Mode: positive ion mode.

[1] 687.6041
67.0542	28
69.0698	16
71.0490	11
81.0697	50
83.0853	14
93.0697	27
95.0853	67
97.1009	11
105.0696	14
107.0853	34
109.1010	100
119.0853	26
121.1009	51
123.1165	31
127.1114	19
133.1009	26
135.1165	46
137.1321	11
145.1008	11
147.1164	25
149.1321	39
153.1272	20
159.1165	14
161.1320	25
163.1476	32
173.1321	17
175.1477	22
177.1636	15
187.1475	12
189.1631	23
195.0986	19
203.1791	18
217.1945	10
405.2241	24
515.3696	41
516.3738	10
Small ions: 173.1321 C13H17+, 163.1476 C12H19+, 161.1320 C12H17+, 159.1165 C12H15+, 153.1272 C10H17O+, 149.1321 C11H17+, 147.1164 C11H15+, 145.1008 C11H13+, 137.1321 C10H17+, 135.1165 C10H15+, 133.1009 C10H13+, 127.1114 C8H15O+, 119.0853 C9H11+, 109.1010 C8H13+, 107.0853 C8H11+, 105.0696 C8H9+, 97.1009 C7H13+, 95.0853 C7H11+, 93.0697 C7H9+, 83.0853 C6H11+, 81.0697 C6H9+, 71.0490 C4H7O+, 69.0698 C5H9+, 67.0542 C5H7+. Candidate ion formulas, none certain: C48H79O2+ 0.48. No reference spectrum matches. Retention 593 s.

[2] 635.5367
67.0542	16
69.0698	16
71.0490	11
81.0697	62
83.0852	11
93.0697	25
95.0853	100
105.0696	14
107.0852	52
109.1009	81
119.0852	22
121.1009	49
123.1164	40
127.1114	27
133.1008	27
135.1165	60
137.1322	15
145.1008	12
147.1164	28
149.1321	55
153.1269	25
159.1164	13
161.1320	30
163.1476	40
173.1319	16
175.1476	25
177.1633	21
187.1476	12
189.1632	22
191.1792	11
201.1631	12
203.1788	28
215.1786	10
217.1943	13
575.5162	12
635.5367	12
Losses from the precursor: C2H4O2 to 575.5162. Candidate ion formulas, none certain: C43H71O3+ 0.55. Top candidate: [M+H]+ of C43H70O3. Under C43H71O3+: assigned ions: 575.5162 C41H67O+, 217.1943 C16H25+, 215.1786 C16H23+, 203.1788 C15H23+, 201.1631 C15H21+, 191.1792 C14H23+, 189.1632 C14H21+, 187.1476 C14H19+, 177.1633 C13H21+, 175.1476 C13H19+, 173.1319 C13H17+, 163.1476 C12H19+, 161.1320 C12H17+, 159.1164 C12H15+, 153.1269 C10H17O+, 149.1321 C11H17+, 147.1164 C11H15+, 145.1008 C11H13+, 137.1322 C10H17+, 135.1165 C10H15+, 133.1008 C10H13+, 127.1114 C8H15O+, 119.0852 C9H11+, 109.1009 C8H13+, 107.0852 C8H11+, 105.0696 C8H9+, 95.0853 C7H11+, 93.0697 C7H9+, 83.0852 C6H11+, 81.0697 C6H9+, 71.0490 C4H7O+, 69.0698 C5H9+, 67.0542 C5H7+. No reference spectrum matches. Retention 553 s.

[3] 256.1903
55.0544	7	C4H7+
57.0700	13	C4H9+
69.0335	4
69.0698	16	C5H9+
71.0853	6	C5H11+
73.0647	13	C4H9O+
81.0697	9	C6H9+
83.0853	57	C6H11+
93.0696	5	C7H9+
95.0853	24	C7H11+
97.0646	15	C6H9O+
97.1011	9	C7H13+
107.0851	11	C8H11+
109.1009	11	C8H13+
111.0802	16	C7H11O+
121.1009	9
123.1164	11
149.1322	18	C11H17+
155.9743	19
167.1426	100	C11H19O+ loss of C3H7NO2
168.1454	7
178.9901	6
192.9102	5
197.0591	4
197.0805	4
201.0903	7
211.0747	6
212.9569	7
219.8759	4
221.9618	21
229.0851	13
238.1794	7	C14H24NO2+ loss of H2O
239.0688	7
242.8918	6
251.9273	8
256.1909	12	C14H26NO3+ precursor
Tentative composition C14H26NO3+. Retention 738 s.

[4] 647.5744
67.0542	16	C5H7+
69.0698	24	C5H9+
71.0490	16	C4H7O+
81.0697	91	C6H9+
83.0852	16	C6H11+
93.0697	36	C7H9+
95.0854	91	C7H11+
97.1009	21	C7H13+
105.0695	18	C8H9+
107.0853	56	C8H11+
109.1010	100	C8H13+
119.0853	32	C9H11+
121.1011	57
123.1166	61
127.1115	31	C8H15O+
133.1010	32	C10H13+
135.1165	67	C10H15+
137.1322	19	C10H17+
145.1009	18	C11H13+
147.1165	44	C11H15+
149.1322	64	C11H17+
153.1271	27	C10H17O+
159.1163	25	C12H15+
161.1323	40	C12H17+
163.1476	41	C12H19+
173.1320	24	C13H17+
175.1477	40	C13H19+
177.1634	23	C13H21+
187.1480	24	C14H19+
189.1635	30	C14H21+
201.1628	16	C15H21+
203.1791	28	C15H23+
215.1789	18	C16H23+
217.1949	19	C16H25+
629.5627	52	C45H73O+ loss of H2O
647.5737	25	C45H75O2+ precursor
Tentative composition C45H75O2+. Likely class: Steroids and steroid derivatives. Retention 719 s.

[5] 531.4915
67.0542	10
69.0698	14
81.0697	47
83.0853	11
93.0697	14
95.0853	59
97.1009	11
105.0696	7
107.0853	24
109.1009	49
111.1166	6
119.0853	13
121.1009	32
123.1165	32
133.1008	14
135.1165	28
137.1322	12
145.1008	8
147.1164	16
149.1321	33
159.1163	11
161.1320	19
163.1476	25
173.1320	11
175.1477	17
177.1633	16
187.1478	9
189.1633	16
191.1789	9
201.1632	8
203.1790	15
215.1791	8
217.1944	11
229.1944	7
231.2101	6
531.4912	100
Candidate ion formulas, none certain: C39H63+ 0.81. Under C39H63+: fragments: 231.2101 C17H27+, 229.1944 C17H25+, 217.1944 C16H25+, 215.1791 C16H23+, 203.1790 C15H23+, 201.1632 C15H21+, 191.1789 C14H23+, 189.1633 C14H21+, 187.1478 C14H19+, 177.1633 C13H21+, 175.1477 C13H19+, 173.1320 C13H17+, 163.1476 C12H19+, 161.1320 C12H17+, 159.1163 C12H15+, 149.1321 C11H17+, 147.1164 C11H15+, 145.1008 C11H13+, 137.1322 C10H17+, 135.1165 C10H15+, 133.1008 C10H13+, 119.0853 C9H11+, 111.1166 C8H15+, 109.1009 C8H13+, 107.0853 C8H11+, 105.0696 C8H9+, 97.1009 C7H13+, 95.0853 C7H11+, 93.0697 C7H9+, 83.0853 C6H11+, 81.0697 C6H9+, 69.0698 C5H9+, 67.0542 C5H7+. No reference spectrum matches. Retention 566 s.

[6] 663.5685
57.0701	20	C4H9+
67.0542	26	C5H7+
69.0698	26	C5H9+
71.0490	17	C4H7O+
81.0697	100	C6H9+
93.0697	47	C7H9+
95.0853	97	C7H11+
105.0697	28	C8H9+
107.0853	62	C8H11+
109.1009	92	C8H13+
119.0853	41	C9H11+
121.1009	70
123.1165	52
127.1114	34	C8H15O+
133.1009	38	C10H13+
135.1165	68	C10H15+
145.1008	22	C11H13+
147.1165	46	C11H15+
149.1321	51	C11H17+
153.1271	30	C10H17O+
159.1165	33	C12H15+
161.1321	36	C12H17+
163.1476	34	C12H19+
173.1319	26	C13H17+
175.1477	27	C13H19+
177.1634	19	C13H21+
187.1475	17	C14H19+
189.1633	27	C14H21+
203.1789	23	C15H23+
383.1393	31
439.2020	48
495.2646	81
496.2675	20
551.3282	37
607.3973	28
645.5595	18	C45H73O2+ loss of H2O
Tentative composition C45H75O3+. Retention 562 s.

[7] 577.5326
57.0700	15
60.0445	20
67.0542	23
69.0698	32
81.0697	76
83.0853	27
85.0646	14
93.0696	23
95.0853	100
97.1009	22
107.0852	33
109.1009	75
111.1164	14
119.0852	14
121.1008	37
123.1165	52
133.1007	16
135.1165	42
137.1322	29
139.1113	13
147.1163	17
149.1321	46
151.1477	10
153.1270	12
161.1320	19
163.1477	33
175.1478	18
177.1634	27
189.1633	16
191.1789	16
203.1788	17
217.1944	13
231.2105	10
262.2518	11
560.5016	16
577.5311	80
Small ions: 163.1477 C12H19+, 161.1320 C12H17+, 153.1270 C10H17O+, 151.1477 C11H19+, 149.1321 C11H17+, 147.1163 C11H15+, 139.1113 C9H15O+, 137.1322 C10H17+, 135.1165 C10H15+, 133.1007 C10H13+, 119.0852 C9H11+, 111.1164 C8H15+, 109.1009 C8H13+, 107.0852 C8H11+, 97.1009 C7H13+, 95.0853 C7H11+, 93.0696 C7H9+, 85.0646 C5H9O+, 83.0853 C6H11+, 81.0697 C6H9+, 69.0698 C5H9+, 67.0542 C5H7+, 60.0445 C2H6NO+, 57.0700 C4H9+. No formula scored well. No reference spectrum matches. Retention 587 s.

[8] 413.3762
67.0541	13	C5H7+
69.0698	30	C5H9+
71.0490	15	C4H7O+
81.0697	63	C6H9+
83.0853	16	C6H11+
93.0696	21	C7H9+
95.0853	95	C7H11+
97.1010	15	C7H13+
107.0852	40	C8H11+
109.1009	100	C8H13+
111.1165	13	C8H15+
119.0852	22	C9H11+
121.1008	47
123.1165	51
127.1114	22	C8H15O+
133.1008	17	C10H13+
135.1165	56	C10H15+
137.1322	19	C10H17+
147.1164	21	C11H15+
149.1321	60	C11H17+
153.1269	18	C10H17O+
161.1319	19	C12H17+
163.1476	39	C12H19+
170.1170	28
175.1477	17	C13H19+
177.1632	34	C13H21+
182.1170	33
183.1204	17
189.1633	16	C14H21+
203.1790	25	C15H23+
214.1067	97
215.1101	25
217.1944	19	C16H25+
395.2778	15
396.2879	26
413.3803	38	C29H49O+ precursor
C29H49O+; most likely C29H48O as [M+H]+. No structure assigned. Retention 550 s.

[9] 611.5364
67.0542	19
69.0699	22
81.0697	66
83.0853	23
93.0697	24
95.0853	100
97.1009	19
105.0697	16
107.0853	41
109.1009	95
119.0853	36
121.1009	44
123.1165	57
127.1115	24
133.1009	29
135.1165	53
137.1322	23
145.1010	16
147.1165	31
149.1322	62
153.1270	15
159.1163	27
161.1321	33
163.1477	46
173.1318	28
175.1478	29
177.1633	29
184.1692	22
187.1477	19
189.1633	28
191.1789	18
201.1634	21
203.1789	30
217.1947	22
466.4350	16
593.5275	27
Losses from the precursor: H2O to 593.5275. Candidate ion formulas, none certain: C41H71O3+ 0.86. Top candidate: [M+H]+ of C41H70O3. Under C41H71O3+: fragments: 593.5275 C41H69O2+, 217.1947 C16H25+, 203.1789 C15H23+, 201.1634 C15H21+, 191.1789 C14H23+, 189.1633 C14H21+, 187.1477 C14H19+, 177.1633 C13H21+, 175.1478 C13H19+, 173.1318 C13H17+, 163.1477 C12H19+, 161.1321 C12H17+, 159.1163 C12H15+, 153.1270 C10H17O+, 149.1322 C11H17+, 147.1165 C11H15+, 145.1010 C11H13+, 137.1322 C10H17+, 135.1165 C10H15+, 133.1009 C10H13+, 127.1115 C8H15O+, 119.0853 C9H11+, 109.1009 C8H13+, 107.0853 C8H11+, 105.0697 C8H9+, 97.1009 C7H13+, 95.0853 C7H11+, 93.0697 C7H9+, 83.0853 C6H11+, 81.0697 C6H9+, 69.0699 C5H9+, 67.0542 C5H7+. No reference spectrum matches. Retention 560 s.

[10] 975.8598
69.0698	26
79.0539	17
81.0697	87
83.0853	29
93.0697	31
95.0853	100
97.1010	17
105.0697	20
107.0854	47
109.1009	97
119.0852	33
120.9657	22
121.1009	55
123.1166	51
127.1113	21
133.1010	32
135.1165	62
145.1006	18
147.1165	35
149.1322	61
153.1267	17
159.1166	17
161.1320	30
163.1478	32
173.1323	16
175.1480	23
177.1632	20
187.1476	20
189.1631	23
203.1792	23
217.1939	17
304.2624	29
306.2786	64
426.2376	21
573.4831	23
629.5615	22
Small ions: 173.1323 C13H17+, 163.1478 C12H19+, 161.1320 C12H17+, 159.1166 C12H15+, 153.1267 C10H17O+, 149.1322 C11H17+, 147.1165 C11H15+, 145.1006 C11H13+, 135.1165 C10H15+, 133.1010 C10H13+, 127.1113 C8H15O+, 119.0852 C9H11+, 109.1009 C8H13+, 107.0854 C8H11+, 105.0697 C8H9+, 97.1010 C7H13+, 95.0853 C7H11+, 93.0697 C7H9+, 83.0853 C6H11+, 81.0697 C6H9+, 79.0539 C6H7+, 69.0698 C5H9+. No formula scored well. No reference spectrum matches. Retention 720 s.

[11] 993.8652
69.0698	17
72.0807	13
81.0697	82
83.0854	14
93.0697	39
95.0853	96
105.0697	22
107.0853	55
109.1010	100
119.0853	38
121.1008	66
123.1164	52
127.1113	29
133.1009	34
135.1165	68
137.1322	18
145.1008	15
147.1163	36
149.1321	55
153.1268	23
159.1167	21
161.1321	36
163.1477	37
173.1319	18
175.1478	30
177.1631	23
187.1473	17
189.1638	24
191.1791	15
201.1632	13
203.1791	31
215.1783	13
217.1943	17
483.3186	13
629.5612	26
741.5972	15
Small ions: 173.1319 C13H17+, 163.1477 C12H19+, 161.1321 C12H17+, 159.1167 C12H15+, 153.1268 C10H17O+, 149.1321 C11H17+, 147.1163 C11H15+, 145.1008 C11H13+, 137.1322 C10H17+, 135.1165 C10H15+, 133.1009 C10H13+, 127.1113 C8H15O+, 119.0853 C9H11+, 109.1010 C8H13+, 107.0853 C8H11+, 105.0697 C8H9+, 95.0853 C7H11+, 93.0697 C7H9+, 83.0854 C6H11+, 81.0697 C6H9+, 72.0807 C4H10N+, 69.0698 C5H9+. No formula scored well. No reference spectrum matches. Retention 632 s.

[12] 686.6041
60.0445	19
67.0543	22	C5H7+
69.0698	20	C5H9+
71.0490	18	C4H7O+
81.0697	66	C6H9+
83.0852	17	C6H11+
93.0697	36	C7H9+
95.0853	95	C7H11+
97.1009	17	C7H13+
105.0695	20	C8H9+
107.0853	50	C8H11+
109.1010	100	C8H13+
113.0957	13	C7H13O+
119.0851	30	C9H11+
121.1009	74
123.1166	48
127.1113	32	C8H15O+
133.1009	37	C10H13+
135.1165	69	C10H15+
145.1009	15	C11H13+
147.1163	41	C11H15+
149.1322	52	C11H17+
153.1269	23	C10H17O+
159.1164	14	C12H15+
161.1323	33	C12H17+
163.1476	36	C12H19+
173.1320	19	C13H17+
175.1476	27	C13H19+
177.1633	19	C13H21+
187.1476	17	C14H19+
189.1634	24	C14H21+
191.1791	14	C14H23+
201.1632	14	C15H21+
203.1788	23	C15H23+
351.2490	25
667.6409	13
C44H80NO4+; most likely C44H76O4 as [M+NH4]+. No structure assigned. Likely class: Prenol lipids. Retention 601 s.

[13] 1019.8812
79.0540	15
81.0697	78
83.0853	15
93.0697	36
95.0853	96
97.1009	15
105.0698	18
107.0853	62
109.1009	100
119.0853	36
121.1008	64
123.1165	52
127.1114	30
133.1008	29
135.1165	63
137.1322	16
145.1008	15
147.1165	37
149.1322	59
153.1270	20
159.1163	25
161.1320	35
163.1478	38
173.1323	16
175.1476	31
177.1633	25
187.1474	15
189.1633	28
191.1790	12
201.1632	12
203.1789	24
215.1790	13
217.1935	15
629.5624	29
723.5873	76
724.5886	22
Small ions: 173.1323 C13H17+, 163.1478 C12H19+, 161.1320 C12H17+, 159.1163 C12H15+, 153.1270 C10H17O+, 149.1322 C11H17+, 147.1165 C11H15+, 145.1008 C11H13+, 137.1322 C10H17+, 135.1165 C10H15+, 133.1008 C10H13+, 127.1114 C8H15O+, 119.0853 C9H11+, 109.1009 C8H13+, 107.0853 C8H11+, 105.0698 C8H9+, 97.1009 C7H13+, 95.0853 C7H11+, 93.0697 C7H9+, 83.0853 C6H11+, 81.0697 C6H9+, 79.0540 C6H7+. No formula scored well. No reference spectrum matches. Retention 633 s.

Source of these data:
Species: Alternaria
Instrument: Q Exactive
Study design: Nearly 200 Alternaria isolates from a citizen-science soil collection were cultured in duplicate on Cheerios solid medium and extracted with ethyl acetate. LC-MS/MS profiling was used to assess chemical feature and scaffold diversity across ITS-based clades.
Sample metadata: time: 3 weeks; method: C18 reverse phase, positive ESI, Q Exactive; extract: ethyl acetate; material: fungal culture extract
Title: Chemical and Genetic Fungal Diversity
Repository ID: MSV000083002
